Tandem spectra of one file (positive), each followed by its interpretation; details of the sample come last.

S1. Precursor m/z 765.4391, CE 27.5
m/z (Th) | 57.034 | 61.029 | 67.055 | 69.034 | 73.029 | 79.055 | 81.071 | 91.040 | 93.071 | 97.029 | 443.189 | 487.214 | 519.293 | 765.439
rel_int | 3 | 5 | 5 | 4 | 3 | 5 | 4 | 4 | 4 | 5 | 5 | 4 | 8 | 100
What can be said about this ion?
Ion C39H66NaO13+, likely [M+Na]+ of C39H66O13; structure open. (p = 0.80).
Peak formulas, by exact mass: 57.034 = C3H5O+ | 61.029 = C2H5O2+ | 67.055 = C5H7+ | 69.034 = C4H5O+ | 73.029 = C3H5O2+ | 79.055 = C6H7+ | 81.071 = C6H9+ | 91.040 = C3H7O3+ | 93.071 = C7H9+ | 97.029 = C5H5O2+ | 443.189 = C19H32NaO10+ | 487.214 = C21H36NaO11+ | 519.293 = C27H44NaO8+ | 765.439 = C39H66NaO13+ (precursor)

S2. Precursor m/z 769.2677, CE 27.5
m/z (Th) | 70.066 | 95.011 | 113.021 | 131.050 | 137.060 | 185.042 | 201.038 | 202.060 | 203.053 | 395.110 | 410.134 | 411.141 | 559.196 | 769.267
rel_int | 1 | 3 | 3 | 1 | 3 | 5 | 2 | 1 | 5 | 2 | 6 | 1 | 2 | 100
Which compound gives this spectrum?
Fragments with one fitting formula: 137.060 C8H9O2+. Formula: undetermined. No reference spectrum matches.

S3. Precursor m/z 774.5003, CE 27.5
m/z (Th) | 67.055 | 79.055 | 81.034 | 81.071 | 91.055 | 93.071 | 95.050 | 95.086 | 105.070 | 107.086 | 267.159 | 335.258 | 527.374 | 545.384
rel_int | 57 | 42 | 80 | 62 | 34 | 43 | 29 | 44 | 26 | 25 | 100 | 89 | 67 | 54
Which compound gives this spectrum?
Fragments with one fitting formula: 107.086 C8H11+, 105.070 C8H9+. Formula: undetermined. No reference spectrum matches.

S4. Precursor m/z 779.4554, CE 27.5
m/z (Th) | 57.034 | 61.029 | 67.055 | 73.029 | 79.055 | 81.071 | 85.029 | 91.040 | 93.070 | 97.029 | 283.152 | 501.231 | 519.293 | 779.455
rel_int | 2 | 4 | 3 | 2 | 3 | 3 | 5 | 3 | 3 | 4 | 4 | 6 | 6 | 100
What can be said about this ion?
Ion C40H68NaO13+, likely [M+Na]+ of C40H68O13; structure open. (p = 0.81).
Peak formulas, by exact mass: 57.034 = C3H5O+ | 61.029 = C2H5O2+ | 67.055 = C5H7+ | 73.029 = C3H5O2+ | 79.055 = C6H7+ | 81.071 = C6H9+ | 85.029 = C4H5O2+ | 91.040 = C3H7O3+ | 93.070 = C7H9+ | 97.029 = C5H5O2+ | 283.152 = C13H24NaO5+ | 501.231 = C22H38NaO11+ | 519.293 = C27H44NaO8+ | 779.455 = C40H68NaO13+ (precursor)

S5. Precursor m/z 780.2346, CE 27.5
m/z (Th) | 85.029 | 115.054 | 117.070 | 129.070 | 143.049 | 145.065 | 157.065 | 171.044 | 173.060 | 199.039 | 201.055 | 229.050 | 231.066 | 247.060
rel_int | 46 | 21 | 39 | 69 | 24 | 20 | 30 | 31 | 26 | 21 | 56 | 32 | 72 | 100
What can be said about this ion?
Tentative composition C35H42NO19+. (p = 0.72).
Peak formulas, by exact mass: 85.029 = C4H5O2+ | 115.054 = C9H7+ | 117.070 = C9H9+ | 129.070 = C10H9+ | 143.049 = C10H7O+ | 145.065 = C10H9O+ | 157.065 = C11H9O+ | 171.044 = C11H7O2+ | 173.060 = C11H9O2+ | 199.039 = C12H7O3+ | 201.055 = C12H9O3+ | 229.050 = C13H9O4+ | 231.066 = C13H11O4+ | 247.060 = C13H11O5+

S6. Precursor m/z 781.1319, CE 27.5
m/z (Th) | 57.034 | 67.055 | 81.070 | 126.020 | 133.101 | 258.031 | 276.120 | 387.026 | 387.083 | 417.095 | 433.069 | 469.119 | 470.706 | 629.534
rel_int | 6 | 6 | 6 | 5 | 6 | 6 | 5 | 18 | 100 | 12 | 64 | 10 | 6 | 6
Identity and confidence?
Fragments with one fitting formula: 133.101 C10H13+, 81.070 C6H9+. Formula: undetermined. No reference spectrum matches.

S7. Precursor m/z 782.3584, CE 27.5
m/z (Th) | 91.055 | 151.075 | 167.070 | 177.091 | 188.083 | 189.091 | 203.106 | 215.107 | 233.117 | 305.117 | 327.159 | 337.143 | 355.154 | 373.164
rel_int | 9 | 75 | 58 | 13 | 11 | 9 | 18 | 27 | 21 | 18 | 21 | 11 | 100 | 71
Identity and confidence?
Fragments with one fitting formula: 91.055 C7H7+. Formula: undetermined. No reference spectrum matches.

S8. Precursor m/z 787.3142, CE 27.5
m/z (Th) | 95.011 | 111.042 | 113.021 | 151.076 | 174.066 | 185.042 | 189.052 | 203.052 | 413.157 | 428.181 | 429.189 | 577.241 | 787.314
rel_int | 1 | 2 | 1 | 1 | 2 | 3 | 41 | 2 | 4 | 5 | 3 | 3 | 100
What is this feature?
Tentative composition C38H52NaO16+. (p = 0.68).
Peak formulas, by exact mass: 111.042 = C4H8NaO2+ | 185.042 = C6H10NaO5+ | 189.052 = C9H10NaO3+ | 203.052 = C6H12NaO6+ | 413.157 = C21H26NaO7+ | 428.181 = C22H29NaO7+• | 429.189 = C22H30NaO7+ | 577.241 = C31H38NaO9+ | 787.314 = C38H52NaO16+ (precursor)

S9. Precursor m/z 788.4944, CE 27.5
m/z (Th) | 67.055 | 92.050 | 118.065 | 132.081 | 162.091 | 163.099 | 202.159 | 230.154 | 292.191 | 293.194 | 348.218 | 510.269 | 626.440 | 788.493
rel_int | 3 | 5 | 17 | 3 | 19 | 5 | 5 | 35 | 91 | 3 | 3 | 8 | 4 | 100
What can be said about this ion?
Fragments with one fitting formula: 118.065 C8H8N+, 92.050 C6H6N+. Formula: undetermined. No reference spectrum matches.

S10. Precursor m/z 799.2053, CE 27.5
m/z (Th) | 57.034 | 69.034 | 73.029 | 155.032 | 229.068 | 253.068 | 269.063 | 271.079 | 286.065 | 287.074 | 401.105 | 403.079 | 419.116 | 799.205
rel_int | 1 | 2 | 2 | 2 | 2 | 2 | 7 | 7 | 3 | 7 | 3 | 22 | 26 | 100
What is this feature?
Ion C36H40NaO19+, likely [M+Na]+ of C36H40O19; structure open. Class: Lignan glycosides. (p = 0.79).
Structure candidates for C36H40O19 [M+Na]+, most likely first: Ciliatoside a, COc1cc2c(OC3OCC(O)(COC4OCC(O)C(O)C4O)C3OC3OCC(O)C(O)C3O)c3c(c(-c4ccc5c(c4)OCO5)c2cc1OC)C(=O)OC3 0.31 | COc1cc2c(OC3OCC(O)(CO)C3OC3OCC(O)C(OC4OCC(O)(CO)C4O)C3O)c3c(c(-c4ccc5c(c4)OCO5)c2cc1OC)C(=O)OC3 0.08 | COc1cc2c(OC3OCC(O)(CO)C3OC3OCC(OC4OCC(O)(CO)C4O)C(O)C3O)c3c(c(-c4ccc5c(c4)OCO5)c2cc1OC)C(=O)OC3 0.08 | not listed 0.53
Peak formulas, by exact mass: 57.034 = C3H5O+ | 69.034 = C4H5O+ | 73.029 = C3H5O2+ | 155.032 = C5H8NaO4+ | 229.068 = C8H14NaO6+ | 253.068 = C10H14NaO6+ | 269.063 = C10H14NaO7+ | 271.079 = C10H16NaO7+ | 287.074 = C10H16NaO8+ | 401.105 = C15H22NaO11+ | 403.079 = C21H16NaO7+ | 419.116 = C15H24NaO12+ | 799.205 = C36H40NaO19+ (precursor)

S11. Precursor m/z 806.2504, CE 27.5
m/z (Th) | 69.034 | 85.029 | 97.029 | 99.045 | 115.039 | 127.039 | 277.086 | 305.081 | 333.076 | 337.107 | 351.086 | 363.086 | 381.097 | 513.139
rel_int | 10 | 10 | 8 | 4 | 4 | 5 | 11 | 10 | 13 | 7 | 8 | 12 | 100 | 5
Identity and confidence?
Tentative composition C37H44NO19+. (p = 0.72).
Peak formulas, by exact mass: 69.034 = C4H5O+ | 85.029 = C4H5O2+ | 97.029 = C5H5O2+ | 115.039 = C5H7O3+ | 127.039 = C6H7O3+ | 277.086 = C18H13O3+ | 305.081 = C19H13O4+ | 333.076 = C20H13O5+ | 337.107 = C20H17O5+ | 351.086 = C20H15O6+ | 363.086 = C21H15O6+ | 381.097 = C21H17O7+ | 513.139 = C26H25O11+

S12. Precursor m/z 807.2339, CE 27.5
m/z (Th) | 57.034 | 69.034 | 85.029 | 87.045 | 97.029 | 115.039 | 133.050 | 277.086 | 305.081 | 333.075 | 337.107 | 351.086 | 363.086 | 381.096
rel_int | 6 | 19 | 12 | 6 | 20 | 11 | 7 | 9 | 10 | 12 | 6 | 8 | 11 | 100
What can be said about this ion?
Tentative composition C37H43O20+. (p = 0.83).
Peak formulas, by exact mass: 57.034 = C3H5O+ | 69.034 = C4H5O+ | 85.029 = C4H5O2+ | 87.045 = C4H7O2+ | 97.029 = C5H5O2+ | 115.039 = C5H7O3+ | 133.050 = C5H9O4+ | 277.086 = C18H13O3+ | 305.081 = C19H13O4+ | 333.075 = C20H13O5+ | 337.107 = C20H17O5+ | 351.086 = C20H15O6+ | 363.086 = C21H15O6+ | 381.096 = C21H17O7+

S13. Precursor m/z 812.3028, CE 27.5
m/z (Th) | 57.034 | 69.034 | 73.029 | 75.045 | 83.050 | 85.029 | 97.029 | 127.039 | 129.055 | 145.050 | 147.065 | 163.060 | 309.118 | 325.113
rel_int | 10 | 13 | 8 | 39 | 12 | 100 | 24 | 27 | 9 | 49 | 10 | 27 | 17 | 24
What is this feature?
Tentative composition C30H54NO24+. (p = 0.57).
Structure candidates, most likely first: CC1OC(OC2C(OC3C(N)C(OC4C(O)C(CO)OC(OC5C(CO)OC(O)C(O)C5O)C4O)OC(CO)C3O)OC(CO)C(O)C2O)C(O)C(O)C1O as [M+H]+ 0.14 | CC1OC(OCC2OC(OC3C(CO)OC(O)C(N)C3OC3OC(COC4OC(CO)C(O)C(O)C4O)C(O)C(O)C3O)C(O)C(O)C2O)C(O)C(O)C1O as [M+H]+ 0.07 | CC1OC(OC2C(OC3C(C(=O)O)OC(COC4OC(CO)C(O)C(O)C4O)C3O)OC(C)C(O)C2O)C(OC2OC(CO)C(O)C(O)C2O)C(O)C1O as [M+NH4]+ 0.06 | not listed 0.73
Peak formulas, by exact mass: 57.034 = C3H5O+ | 69.034 = C4H5O+ | 73.029 = C3H5O2+ | 75.045 = C3H7O2+ | 83.050 = C5H7O+ | 85.029 = C4H5O2+ | 97.029 = C5H5O2+ | 127.039 = C6H7O3+ | 129.055 = C6H9O3+ | 145.050 = C6H9O4+ | 147.065 = C6H11O4+ | 163.060 = C6H11O5+ | 309.118 = C12H21O9+ | 325.113 = C12H21O10+

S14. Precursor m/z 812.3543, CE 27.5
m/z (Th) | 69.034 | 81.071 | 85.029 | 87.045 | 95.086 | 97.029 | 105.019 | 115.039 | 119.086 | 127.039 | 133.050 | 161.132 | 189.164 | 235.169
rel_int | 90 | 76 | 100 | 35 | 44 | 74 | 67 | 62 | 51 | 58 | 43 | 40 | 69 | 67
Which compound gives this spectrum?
Fragments with one fitting formula: 161.132 C12H17+, 133.050 C5H9O4+, 127.039 C6H7O3+, 119.086 C9H11+, 115.039 C5H7O3+, 105.019 C3H5O4+, 97.029 C5H5O2+, 95.086 C7H11+, 87.045 C4H7O2+. Formula: undetermined. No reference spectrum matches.

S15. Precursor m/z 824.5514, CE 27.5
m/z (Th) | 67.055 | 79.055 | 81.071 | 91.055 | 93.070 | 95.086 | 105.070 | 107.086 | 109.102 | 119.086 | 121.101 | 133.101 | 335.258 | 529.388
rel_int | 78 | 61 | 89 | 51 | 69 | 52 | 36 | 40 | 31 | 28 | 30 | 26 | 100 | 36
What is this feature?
Fragments with one fitting formula: 133.101 C10H13+, 121.101 C9H13+, 119.086 C9H11+, 109.102 C8H13+, 107.086 C8H11+, 105.070 C8H9+, 95.086 C7H11+, 93.070 C7H9+, 91.055 C7H7+. Often a marker: 91.055 (benzyl or tropylium); isomers are possible. Formula: undetermined. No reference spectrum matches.

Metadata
Organism listed for the study: Rostellularia procumbens
Acquired on: Q Exactive
Title: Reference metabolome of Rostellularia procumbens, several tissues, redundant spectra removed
